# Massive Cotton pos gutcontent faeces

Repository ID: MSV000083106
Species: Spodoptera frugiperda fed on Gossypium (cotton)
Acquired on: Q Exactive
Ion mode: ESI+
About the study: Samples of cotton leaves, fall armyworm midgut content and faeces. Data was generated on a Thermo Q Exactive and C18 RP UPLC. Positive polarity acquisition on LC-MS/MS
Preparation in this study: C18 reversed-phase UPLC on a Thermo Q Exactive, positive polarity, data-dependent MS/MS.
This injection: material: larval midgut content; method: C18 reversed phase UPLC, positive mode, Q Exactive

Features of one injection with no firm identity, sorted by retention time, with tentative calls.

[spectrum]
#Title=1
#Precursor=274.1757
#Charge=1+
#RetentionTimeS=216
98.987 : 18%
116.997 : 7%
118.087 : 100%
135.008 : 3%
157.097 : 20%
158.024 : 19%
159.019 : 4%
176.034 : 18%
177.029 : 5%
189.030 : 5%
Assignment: Fragments with one fitting formula: 118.087 C5H12NO2+. Ranked ion formulas (unconfirmed): C12H24N3O4+ (39% of fragment height). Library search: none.

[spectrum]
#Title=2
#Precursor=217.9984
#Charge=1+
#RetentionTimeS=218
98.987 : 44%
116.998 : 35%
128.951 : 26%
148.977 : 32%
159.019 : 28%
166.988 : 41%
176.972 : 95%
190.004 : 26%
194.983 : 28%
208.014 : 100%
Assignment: Reads as inorganic or metal-containing ion. A better scan would help confirm this. (p = 0.78)

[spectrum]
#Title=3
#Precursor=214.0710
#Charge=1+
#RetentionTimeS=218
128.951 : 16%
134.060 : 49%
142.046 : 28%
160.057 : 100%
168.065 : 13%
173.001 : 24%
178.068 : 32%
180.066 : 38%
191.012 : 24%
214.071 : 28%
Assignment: C9H12NO5+; most likely C9H11NO5 as [M+H]+. No structure assigned. Much of the strong signal is not assigned to this ion.

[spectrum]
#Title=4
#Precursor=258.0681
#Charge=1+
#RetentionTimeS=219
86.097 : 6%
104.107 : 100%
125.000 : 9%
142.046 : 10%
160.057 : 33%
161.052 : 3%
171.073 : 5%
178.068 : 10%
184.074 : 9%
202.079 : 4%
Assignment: No confident formula. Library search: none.

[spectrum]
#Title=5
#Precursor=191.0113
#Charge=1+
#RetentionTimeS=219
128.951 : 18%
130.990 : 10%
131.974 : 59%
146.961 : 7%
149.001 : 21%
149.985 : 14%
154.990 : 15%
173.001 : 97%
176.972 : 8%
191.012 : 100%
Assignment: Reads as inorganic or metal-containing ion. (p = 0.80)

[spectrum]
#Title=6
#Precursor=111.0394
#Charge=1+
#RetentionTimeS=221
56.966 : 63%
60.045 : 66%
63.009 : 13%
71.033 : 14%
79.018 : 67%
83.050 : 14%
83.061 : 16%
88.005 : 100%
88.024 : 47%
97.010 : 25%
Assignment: Fragments with one fitting formula: 60.045 C2H6NO+. No confident formula. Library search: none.

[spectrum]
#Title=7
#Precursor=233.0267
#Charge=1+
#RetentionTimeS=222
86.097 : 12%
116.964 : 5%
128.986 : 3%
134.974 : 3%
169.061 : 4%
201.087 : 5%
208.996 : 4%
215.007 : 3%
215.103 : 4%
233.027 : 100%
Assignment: No confident formula. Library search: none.

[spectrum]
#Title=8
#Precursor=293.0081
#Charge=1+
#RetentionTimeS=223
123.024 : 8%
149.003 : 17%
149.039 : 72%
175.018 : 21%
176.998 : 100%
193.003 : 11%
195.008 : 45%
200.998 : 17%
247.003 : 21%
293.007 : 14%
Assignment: Precursor loses CH2O2 to 247.003. Ranked ion formulas (unconfirmed): C8H11N2O6P2+ (94% of fragment height). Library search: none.
